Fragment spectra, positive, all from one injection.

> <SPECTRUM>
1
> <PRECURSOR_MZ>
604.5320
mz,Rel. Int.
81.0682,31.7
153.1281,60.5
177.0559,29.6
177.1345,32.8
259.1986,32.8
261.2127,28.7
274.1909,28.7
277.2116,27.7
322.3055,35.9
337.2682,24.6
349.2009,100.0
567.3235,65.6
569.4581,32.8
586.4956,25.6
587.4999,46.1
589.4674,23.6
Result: Ion formula probably C36H71NNaO4+. This ion alone may not settle the call. Elutes at 484 s.

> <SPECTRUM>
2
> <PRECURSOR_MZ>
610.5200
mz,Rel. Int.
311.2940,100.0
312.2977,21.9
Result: Ranked ion formulas (unconfirmed): C40H68NO3+ 0.35. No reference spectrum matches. Elutes at 490 s.

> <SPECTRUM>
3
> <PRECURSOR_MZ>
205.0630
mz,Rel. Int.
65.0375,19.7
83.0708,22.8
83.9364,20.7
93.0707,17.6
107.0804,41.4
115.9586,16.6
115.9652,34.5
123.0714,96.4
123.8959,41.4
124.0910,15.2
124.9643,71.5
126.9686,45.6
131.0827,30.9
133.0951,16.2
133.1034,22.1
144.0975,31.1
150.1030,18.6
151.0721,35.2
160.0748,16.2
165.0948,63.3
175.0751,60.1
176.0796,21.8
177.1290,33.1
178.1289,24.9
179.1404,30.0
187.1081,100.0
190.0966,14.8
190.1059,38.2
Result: Fragments with one fitting formula: 93.0707 C7H9+. No confident formula. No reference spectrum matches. Elutes at 483 s.

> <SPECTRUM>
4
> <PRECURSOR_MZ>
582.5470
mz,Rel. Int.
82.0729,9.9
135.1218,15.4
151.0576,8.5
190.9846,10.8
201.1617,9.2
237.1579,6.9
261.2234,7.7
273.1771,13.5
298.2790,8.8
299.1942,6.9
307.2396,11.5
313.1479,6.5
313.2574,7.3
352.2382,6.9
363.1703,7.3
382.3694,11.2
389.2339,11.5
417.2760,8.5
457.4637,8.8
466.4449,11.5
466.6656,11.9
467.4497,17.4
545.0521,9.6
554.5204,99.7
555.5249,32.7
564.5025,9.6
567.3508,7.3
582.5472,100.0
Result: Ion formula probably C36H72NO4+. A better scan would help confirm this. Elutes at 487 s.

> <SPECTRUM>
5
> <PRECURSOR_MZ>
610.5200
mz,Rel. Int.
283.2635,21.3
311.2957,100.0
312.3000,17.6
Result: Ranked ion formulas (unconfirmed): C40H68NO3+ 0.60. Under C40H68NO3+: peaks explained: 311.2957 C20H39O2+, 283.2635 C18H35O2+. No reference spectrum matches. Elutes at 490 s.

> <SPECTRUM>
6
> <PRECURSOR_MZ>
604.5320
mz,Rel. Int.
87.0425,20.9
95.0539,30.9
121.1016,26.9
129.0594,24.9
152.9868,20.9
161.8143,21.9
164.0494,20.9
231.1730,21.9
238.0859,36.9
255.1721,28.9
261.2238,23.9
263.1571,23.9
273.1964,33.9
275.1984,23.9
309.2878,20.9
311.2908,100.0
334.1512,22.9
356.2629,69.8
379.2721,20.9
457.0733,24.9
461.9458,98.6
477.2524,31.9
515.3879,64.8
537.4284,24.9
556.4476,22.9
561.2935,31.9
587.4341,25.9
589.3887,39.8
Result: Ion formula probably C36H71NNaO4+. This ion alone may not settle the call. Elutes at 485 s.

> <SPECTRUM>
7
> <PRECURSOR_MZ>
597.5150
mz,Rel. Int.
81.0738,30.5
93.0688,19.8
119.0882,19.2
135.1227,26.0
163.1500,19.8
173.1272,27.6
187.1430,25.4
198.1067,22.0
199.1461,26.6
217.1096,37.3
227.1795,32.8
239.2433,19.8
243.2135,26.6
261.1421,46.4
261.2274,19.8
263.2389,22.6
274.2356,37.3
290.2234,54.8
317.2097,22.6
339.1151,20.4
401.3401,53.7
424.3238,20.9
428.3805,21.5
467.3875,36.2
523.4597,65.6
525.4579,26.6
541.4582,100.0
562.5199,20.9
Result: No confident formula. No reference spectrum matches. Elutes at 483 s.

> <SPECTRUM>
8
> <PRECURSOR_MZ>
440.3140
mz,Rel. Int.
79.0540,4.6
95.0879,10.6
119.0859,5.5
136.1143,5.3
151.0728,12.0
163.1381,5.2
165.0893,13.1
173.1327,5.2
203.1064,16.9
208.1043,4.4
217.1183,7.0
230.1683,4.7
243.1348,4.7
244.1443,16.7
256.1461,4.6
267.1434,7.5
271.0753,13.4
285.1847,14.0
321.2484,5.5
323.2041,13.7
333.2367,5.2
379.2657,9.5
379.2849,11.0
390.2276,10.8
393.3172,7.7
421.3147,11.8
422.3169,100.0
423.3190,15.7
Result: Fragments with one fitting formula: 173.1327 C13H17+, 119.0859 C9H11+. No confident formula. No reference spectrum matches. Elutes at 491 s.

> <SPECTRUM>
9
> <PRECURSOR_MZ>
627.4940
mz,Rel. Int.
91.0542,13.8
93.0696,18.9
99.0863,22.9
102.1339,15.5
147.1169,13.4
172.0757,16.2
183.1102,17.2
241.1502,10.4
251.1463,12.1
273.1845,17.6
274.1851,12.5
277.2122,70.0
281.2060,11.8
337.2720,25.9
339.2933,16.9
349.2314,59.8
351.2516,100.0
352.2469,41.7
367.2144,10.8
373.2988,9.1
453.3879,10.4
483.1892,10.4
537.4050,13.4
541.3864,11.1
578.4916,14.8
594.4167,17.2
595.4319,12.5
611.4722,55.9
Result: Fragments with one fitting formula: 147.1169 C11H15+, 93.0696 C7H9+, 91.0542 C7H7+. No confident formula. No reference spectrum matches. Elutes at 487 s.

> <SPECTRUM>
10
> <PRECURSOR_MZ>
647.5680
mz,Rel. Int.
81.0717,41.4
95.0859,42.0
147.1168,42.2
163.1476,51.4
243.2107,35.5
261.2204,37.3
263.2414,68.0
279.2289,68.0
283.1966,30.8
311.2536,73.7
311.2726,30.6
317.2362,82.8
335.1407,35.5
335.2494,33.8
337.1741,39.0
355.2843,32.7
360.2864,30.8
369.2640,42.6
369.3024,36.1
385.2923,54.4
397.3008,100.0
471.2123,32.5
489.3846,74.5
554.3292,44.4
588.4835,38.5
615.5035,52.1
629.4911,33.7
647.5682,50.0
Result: Fragments with one fitting formula: 147.1168 C11H15+, 95.0859 C7H11+. No confident formula. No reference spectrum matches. Elutes at 489 s.

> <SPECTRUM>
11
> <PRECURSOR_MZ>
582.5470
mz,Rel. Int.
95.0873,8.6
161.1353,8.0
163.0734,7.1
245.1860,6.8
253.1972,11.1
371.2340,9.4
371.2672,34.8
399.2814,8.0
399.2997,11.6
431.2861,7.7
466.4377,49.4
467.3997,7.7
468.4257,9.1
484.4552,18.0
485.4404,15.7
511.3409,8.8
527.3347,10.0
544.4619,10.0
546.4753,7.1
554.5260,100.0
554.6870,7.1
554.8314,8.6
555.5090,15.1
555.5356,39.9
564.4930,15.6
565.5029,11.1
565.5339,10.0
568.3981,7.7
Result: Ion formula probably C36H72NO4+. Elutes at 486 s.
Peaks: 555.5356 C35H71O4+ loss of HCN

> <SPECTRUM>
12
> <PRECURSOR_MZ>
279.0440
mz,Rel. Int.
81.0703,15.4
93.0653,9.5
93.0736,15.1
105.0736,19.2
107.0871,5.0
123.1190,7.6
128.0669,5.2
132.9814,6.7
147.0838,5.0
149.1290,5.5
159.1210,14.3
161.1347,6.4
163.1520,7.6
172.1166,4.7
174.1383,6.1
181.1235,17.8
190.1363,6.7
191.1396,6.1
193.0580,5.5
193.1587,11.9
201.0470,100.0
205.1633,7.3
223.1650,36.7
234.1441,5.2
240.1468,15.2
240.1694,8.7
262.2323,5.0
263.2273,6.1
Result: Fragments with one fitting formula: 81.0703 C6H9+. No confident formula. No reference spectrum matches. Elutes at 485 s.

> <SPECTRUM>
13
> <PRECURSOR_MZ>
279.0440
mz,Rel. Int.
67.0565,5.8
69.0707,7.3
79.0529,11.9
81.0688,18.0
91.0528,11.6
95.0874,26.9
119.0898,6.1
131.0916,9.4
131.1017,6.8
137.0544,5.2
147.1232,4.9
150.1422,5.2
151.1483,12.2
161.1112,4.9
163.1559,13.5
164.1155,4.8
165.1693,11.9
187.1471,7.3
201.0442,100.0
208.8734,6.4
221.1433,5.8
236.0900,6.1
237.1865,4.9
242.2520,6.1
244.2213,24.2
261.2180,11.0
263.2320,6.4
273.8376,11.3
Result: Fragments with one fitting formula: 69.0707 C5H9+. No confident formula. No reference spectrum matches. Elutes at 487 s.

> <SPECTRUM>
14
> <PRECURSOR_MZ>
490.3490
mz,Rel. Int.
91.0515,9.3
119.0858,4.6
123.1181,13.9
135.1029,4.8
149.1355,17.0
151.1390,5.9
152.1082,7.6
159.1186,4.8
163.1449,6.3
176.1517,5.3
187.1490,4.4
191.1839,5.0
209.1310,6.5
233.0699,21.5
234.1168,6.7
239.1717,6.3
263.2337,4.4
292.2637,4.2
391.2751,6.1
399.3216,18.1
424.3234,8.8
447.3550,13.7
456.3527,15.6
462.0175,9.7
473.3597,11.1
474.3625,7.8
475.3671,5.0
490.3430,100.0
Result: Fragments with one fitting formula: 163.1449 C7H19N2O2+, 119.0858 C9H11+. No confident formula. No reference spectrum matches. Elutes at 485 s.

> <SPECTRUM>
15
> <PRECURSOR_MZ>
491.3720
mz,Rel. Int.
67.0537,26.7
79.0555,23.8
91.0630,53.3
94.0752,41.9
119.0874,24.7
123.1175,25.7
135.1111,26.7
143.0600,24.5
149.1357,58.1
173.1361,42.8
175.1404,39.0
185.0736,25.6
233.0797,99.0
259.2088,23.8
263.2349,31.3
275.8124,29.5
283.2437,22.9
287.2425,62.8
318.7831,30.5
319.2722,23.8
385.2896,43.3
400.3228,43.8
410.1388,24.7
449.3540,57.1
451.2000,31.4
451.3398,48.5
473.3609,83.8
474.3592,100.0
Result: Losses from the precursor: H2O to 473.3609. Fragments with one fitting formula: 143.0600 C9H7N2+, 123.1175 C9H15+, 67.0537 C5H7+. No confident formula. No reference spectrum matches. Elutes at 483 s.

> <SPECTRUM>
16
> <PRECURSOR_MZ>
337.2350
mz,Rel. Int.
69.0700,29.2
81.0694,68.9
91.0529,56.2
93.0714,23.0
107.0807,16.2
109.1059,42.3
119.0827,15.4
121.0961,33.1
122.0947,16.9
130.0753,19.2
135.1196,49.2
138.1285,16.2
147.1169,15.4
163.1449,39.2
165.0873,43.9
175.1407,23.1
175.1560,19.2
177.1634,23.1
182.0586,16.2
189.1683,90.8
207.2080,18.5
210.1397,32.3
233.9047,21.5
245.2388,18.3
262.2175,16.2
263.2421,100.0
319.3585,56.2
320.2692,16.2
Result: Fragments with one fitting formula: 81.0694 C6H9+, 69.0700 C5H9+. No confident formula. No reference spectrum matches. Elutes at 484 s.

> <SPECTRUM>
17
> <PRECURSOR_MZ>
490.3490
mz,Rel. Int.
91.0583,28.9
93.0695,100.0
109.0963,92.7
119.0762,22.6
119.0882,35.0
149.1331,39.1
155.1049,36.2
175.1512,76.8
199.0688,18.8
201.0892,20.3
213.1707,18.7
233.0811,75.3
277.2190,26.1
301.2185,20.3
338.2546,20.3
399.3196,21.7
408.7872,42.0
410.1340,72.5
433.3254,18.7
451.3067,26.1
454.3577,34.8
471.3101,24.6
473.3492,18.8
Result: Fragments with one fitting formula: 149.1331 C11H17+, 93.0695 C7H9+. No confident formula. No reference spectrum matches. Elutes at 486 s.

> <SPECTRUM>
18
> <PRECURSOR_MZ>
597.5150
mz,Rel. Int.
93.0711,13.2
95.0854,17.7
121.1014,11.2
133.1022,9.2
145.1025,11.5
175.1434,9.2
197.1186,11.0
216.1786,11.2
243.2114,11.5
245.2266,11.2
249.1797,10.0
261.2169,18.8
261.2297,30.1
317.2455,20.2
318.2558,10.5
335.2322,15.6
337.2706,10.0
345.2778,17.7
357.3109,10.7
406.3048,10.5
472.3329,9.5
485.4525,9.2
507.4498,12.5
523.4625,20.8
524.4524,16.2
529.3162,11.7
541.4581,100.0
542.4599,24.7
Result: Fragments with one fitting formula: 133.1022 C10H13+, 121.1014 C9H13+, 95.0854 C7H11+. No confident formula. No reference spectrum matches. Elutes at 483 s.

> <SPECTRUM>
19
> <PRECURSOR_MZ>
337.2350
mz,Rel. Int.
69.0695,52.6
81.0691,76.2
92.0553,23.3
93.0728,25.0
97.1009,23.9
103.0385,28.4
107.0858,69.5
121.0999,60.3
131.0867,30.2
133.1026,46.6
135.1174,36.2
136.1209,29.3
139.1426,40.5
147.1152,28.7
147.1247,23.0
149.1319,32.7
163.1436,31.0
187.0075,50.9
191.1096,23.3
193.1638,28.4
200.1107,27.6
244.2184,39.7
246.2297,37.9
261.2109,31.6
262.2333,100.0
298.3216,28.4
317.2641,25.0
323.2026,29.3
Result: Fragments with one fitting formula: 147.1247 C5H15N4O+, 135.1174 C10H15+, 107.0858 C8H11+, 103.0385 C4H7O3+, 97.1009 C7H13+, 69.0695 C5H9+. No confident formula. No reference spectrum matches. Elutes at 483 s.

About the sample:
Sample origin: Lecanicillium psalliotae
Acquired on: Xevo TQ MS
Sample: medium: oats; strain: H35
Study: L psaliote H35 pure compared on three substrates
